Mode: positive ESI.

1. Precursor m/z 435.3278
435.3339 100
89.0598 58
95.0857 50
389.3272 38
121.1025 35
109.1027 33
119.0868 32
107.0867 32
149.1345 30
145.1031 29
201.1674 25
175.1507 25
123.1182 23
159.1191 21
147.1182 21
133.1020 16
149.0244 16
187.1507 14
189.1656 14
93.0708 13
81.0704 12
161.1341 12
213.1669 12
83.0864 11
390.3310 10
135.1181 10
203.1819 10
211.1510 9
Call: By mass alone: 135.1181 C10H15+, 133.1020 C10H13+, 119.0868 C9H11+, 107.0867 C8H11+, 95.0857 C7H11+, 93.0708 C7H9+, 89.0598 C4H9O2+, 83.0864 C6H11+, 81.0704 C6H9+. Formula: undetermined. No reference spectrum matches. It comes off at 4.7 min.

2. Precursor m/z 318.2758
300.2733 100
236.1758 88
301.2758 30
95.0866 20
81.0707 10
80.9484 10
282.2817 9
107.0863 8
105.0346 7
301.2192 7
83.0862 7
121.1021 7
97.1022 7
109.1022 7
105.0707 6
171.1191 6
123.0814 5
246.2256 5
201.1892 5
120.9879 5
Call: By mass alone: 109.1022 C8H13+, 107.0863 C8H11+, 105.0707 C8H9+, 97.1022 C7H13+, 95.0866 C7H11+, 83.0862 C6H11+, 81.0707 C6H9+. Formula: undetermined. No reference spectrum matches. It comes off at 4.7 min.

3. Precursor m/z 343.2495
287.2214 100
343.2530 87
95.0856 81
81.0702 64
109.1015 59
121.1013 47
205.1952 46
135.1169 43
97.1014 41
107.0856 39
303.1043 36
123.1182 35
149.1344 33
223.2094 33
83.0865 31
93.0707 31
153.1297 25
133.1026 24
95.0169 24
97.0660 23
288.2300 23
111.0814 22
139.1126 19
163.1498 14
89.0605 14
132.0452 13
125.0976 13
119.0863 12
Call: By mass alone: 139.1126 C9H15O+, 135.1169 C10H15+, 121.1013 C9H13+, 119.0863 C9H11+, 111.0814 C7H11O+, 109.1015 C8H13+, 107.0856 C8H11+, 97.1014 C7H13+, 97.0660 C6H9O+, 95.0856 C7H11+, 93.0707 C7H9+, 89.0605 C4H9O2+, 83.0865 C6H11+, 81.0702 C6H9+. Ranked ion formulas (unconfirmed): C19H35O5+, score 0.32. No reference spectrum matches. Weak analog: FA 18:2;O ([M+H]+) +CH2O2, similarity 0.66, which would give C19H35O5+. It comes off at 4.8 min.

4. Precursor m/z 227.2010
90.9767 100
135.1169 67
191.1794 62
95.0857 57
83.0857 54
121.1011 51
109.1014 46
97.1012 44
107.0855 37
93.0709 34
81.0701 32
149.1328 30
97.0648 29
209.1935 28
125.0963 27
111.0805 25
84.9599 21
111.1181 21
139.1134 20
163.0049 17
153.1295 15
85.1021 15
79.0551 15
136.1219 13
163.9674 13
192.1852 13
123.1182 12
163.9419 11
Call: Likely formula C14H26O2 ([M+H]+, ion C14H27O2+). It comes off at 4.7 min.
Peak assignments: 79.0551: C6H7+; 81.0701: C6H9+; 83.0857: C6H11+; 85.1021: C6H13+; 93.0709: C7H9+; 95.0857: C7H11+; 97.0648: C6H9O+; 97.1012: C7H13+; 107.0855: C8H11+; 109.1014: C8H13+; 111.0805: C7H11O+; 121.1011: C9H13+; 125.0963: C8H13O+; 149.1328: C11H17+ loss of C3H10O2; 191.1794: C14H23+ loss of 2 H2O

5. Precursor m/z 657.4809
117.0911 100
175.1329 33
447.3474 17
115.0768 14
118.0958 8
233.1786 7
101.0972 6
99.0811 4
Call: Likely PPG (11), CC(O)COC(C)COC(C)COC(C)COC(C)COC(C)COC(C)COC(C)COC(C)COC(C)COC(C)CO (C33H68O12, [M+H]+). Likely class: Organooxygen compounds. It comes off at 4.7 min.
Structure candidates for C33H68O12 [M+H]+, most likely first: PPG (11), CC(O)COC(C)COC(C)COC(C)COC(C)COC(C)COC(C)COC(C)COC(C)COC(C)COC(C)CO, p=0.88; not listed, p=0.12
Peak assignments: 99.0811: C6H11O+; 101.0972: C6H13O+; 117.0911: C6H13O2+; 175.1329: C9H19O3+

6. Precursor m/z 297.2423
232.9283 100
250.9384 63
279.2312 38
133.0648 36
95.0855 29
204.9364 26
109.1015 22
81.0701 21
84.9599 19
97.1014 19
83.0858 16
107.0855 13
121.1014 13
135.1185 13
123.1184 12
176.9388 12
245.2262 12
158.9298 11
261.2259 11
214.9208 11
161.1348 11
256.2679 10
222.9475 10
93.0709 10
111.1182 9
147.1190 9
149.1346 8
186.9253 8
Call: Ion formula C18H33O3+; adduct and structure open. Some main peaks are unassigned, so the spectrum may be mixed. It comes off at 4.7 min.

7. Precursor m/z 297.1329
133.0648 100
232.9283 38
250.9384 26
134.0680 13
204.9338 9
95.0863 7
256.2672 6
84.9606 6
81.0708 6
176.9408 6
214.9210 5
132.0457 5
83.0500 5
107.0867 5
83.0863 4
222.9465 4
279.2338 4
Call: Likely formula C15H20O6 ([M+H]+, ion C15H21O6+). It comes off at 4.8 min.
Peak assignments: 81.0708: C6H9+; 83.0500: C5H7O+; 83.0863: C6H11+; 95.0863: C7H11+; 107.0867: C8H11+; 133.0648: C9H9O+

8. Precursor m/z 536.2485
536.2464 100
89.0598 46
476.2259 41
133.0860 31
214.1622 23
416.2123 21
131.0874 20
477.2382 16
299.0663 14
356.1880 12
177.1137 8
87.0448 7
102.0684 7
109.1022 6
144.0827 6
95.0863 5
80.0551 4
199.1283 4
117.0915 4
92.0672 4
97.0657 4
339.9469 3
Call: Precursor loses C2H4O2 to 476.2259. By mass alone: 109.1022 C8H13+, 97.0657 C6H9O+, 95.0863 C7H11+, 89.0598 C4H9O2+, 87.0448 C4H7O2+. Formula: undetermined. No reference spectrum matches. It comes off at 4.7 min.

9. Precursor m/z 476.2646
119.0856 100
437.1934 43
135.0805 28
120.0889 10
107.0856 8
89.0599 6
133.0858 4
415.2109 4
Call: By mass alone: 119.0856 C9H11+, 107.0856 C8H11+, 89.0599 C4H9O2+. Formula: undetermined. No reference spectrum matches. It comes off at 4.8 min.

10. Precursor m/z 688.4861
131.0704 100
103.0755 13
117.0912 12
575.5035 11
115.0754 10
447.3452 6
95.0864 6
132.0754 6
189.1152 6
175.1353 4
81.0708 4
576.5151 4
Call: Likely formula C33H66O13 ([M+NH4]+, ion C33H70NO13+). This scan alone may not settle the call. It comes off at 4.8 min.
Structure candidates for C33H66O13 [M+NH4]+, most likely first: CC(O)COC(C)COC(C)COC(C)COC(C)COC(C)COC(C)COC(C)COC(C)COC(C)COC(C)C(=O)O (in silico), p=0.10; CC(O)COC(C)COC(C)COC(C)COC(C)COC(C)COC(C)COC(C)COC(C)COC(C)COCCC(=O)O, p=0.05; not listed, p=0.85
Peak assignments: 95.0864: C7H11+; 103.0755: C5H11O2+; 115.0754: C6H11O2+; 117.0912: C6H13O2+; 131.0704: C6H11O3+

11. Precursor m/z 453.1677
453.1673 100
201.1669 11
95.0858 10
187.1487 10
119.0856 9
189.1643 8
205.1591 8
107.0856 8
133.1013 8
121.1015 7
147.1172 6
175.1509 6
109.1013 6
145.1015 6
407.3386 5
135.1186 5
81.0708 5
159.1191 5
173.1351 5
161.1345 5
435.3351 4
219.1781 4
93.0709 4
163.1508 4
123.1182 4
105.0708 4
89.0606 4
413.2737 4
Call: By mass alone: 147.1172 C11H15+, 145.1015 C11H13+, 133.1013 C10H13+, 121.1015 C9H13+, 119.0856 C9H11+, 109.1013 C8H13+, 107.0856 C8H11+, 105.0708 C8H9+, 95.0858 C7H11+, 93.0709 C7H9+, 89.0606 C4H9O2+, 81.0708 C6H9+. Formula: undetermined. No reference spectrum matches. It comes off at 4.9 min.

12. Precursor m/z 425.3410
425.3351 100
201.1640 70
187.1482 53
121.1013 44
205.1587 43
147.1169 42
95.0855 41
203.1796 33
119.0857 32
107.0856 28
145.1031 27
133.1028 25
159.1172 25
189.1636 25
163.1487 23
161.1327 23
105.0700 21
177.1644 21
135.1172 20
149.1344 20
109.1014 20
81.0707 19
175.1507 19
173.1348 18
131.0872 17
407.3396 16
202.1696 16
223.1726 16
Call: By mass alone: 163.1487 C12H19+, 161.1327 C12H17+, 159.1172 C12H15+, 147.1169 C11H15+, 135.1172 C10H15+, 121.1013 C9H13+, 119.0857 C9H11+, 109.1014 C8H13+, 107.0856 C8H11+, 105.0700 C8H9+, 95.0855 C7H11+, 81.0707 C6H9+. Formula: undetermined. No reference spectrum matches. It comes off at 4.8 min.

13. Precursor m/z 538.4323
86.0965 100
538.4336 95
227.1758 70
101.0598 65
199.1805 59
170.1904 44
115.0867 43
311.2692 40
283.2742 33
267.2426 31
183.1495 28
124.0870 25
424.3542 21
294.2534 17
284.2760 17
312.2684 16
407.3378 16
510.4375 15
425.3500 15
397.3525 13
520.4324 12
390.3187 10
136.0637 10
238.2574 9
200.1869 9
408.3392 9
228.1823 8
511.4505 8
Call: Precursor loses CO to 510.4375. By mass alone: 170.1904 C11H24N+, 115.0867 C5H11N2O+, 86.0965 C5H12N+. Formula: undetermined. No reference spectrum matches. It comes off at 4.8 min.

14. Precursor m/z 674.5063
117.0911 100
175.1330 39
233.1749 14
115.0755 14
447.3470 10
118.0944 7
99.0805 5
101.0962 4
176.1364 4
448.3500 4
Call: Likely PPG (11), CC(O)COC(C)COC(C)COC(C)COC(C)COC(C)COC(C)COC(C)COC(C)COC(C)COC(C)CO (C33H68O12, [M+NH4]+). Likely class: Organooxygen compounds. It comes off at 4.7 min.
Structure candidates for C33H68O12 [M+NH4]+, most likely first: PPG (11), CC(O)COC(C)COC(C)COC(C)COC(C)COC(C)COC(C)COC(C)COC(C)COC(C)COC(C)CO, p=0.71; not listed, p=0.29
Peak assignments: 99.0805: C6H11O+; 101.0962: C6H13O+; 115.0755: C6H11O2+; 117.0911: C6H13O2+; 175.1330: C9H19O3+; 233.1749: C12H25O4+

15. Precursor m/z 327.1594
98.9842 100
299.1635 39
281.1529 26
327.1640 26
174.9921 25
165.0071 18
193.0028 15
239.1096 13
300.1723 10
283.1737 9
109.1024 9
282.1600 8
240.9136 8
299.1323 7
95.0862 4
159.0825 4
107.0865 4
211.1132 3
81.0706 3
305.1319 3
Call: Ion formula probably C20H23O4+. Some main peaks are unassigned, so the spectrum may be mixed. It comes off at 4.7 min.

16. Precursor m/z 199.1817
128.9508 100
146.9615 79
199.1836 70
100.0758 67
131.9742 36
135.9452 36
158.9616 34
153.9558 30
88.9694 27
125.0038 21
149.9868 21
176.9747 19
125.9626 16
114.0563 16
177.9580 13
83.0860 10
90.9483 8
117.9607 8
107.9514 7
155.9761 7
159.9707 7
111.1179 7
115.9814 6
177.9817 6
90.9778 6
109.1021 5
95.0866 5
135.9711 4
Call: By mass alone: 111.1179 C8H15+, 83.0860 C6H11+. Formula: undetermined. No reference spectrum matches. It comes off at 4.7 min.

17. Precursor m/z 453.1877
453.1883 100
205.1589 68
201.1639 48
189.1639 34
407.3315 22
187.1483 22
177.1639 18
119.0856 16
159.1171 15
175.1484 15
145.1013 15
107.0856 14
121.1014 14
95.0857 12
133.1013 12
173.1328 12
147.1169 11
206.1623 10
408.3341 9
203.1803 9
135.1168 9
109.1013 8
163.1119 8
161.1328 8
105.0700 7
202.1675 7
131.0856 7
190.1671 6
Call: Ion formula probably C24H30NaO7+. This ion alone may not settle the call. It comes off at 4.8 min.
Peak assignments: 95.0857: C7H11+; 105.0700: C8H9+; 107.0856: C8H11+; 109.1013: C8H13+; 119.0856: C9H11+; 121.1014: C9H13+; 131.0856: C10H11+; 133.1013: C10H13+; 135.1168: C10H15+; 145.1013: C11H13+; 147.1169: C11H15+; 159.1171: C12H15+; 161.1328: C12H17+; 163.1119: C11H15O+; 173.1328: C13H17+; 175.1484: C13H19+; 177.1639: C13H21+; 187.1483: C14H19+; 189.1639: C14H21+; 201.1639: C15H21+; 203.1803: C15H23+; 205.1589: C14H21O+; 453.1883: C24H30NaO7+ precursor

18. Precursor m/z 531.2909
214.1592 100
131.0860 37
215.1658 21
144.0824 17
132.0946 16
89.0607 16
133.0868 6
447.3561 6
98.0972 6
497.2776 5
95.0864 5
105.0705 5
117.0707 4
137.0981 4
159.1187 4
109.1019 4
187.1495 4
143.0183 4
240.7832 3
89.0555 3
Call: By mass alone: 131.0860 C10H11+, 98.0972 C6H12N+, 89.0607 C4H9O2+. Formula: undetermined. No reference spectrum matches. It comes off at 4.7 min.

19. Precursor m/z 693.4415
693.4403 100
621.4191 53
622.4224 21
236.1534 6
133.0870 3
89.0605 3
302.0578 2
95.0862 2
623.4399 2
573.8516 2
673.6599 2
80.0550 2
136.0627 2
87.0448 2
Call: Likely formula C33H66O13 ([M+Na]+, ion C33H66NaO13+). This ion alone may not settle the call. It comes off at 4.8 min.
Peak assignments: 89.0605: C4H9O2+; 133.0870: C6H13O3+; 693.4403: C33H66NaO13+ precursor

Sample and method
Species: Zea mays
Acquired on: Q-Exactive
Preparation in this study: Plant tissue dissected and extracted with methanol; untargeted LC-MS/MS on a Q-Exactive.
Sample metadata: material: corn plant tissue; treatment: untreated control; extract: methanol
Title: Corn-Bacillus Interaction V
Keywords: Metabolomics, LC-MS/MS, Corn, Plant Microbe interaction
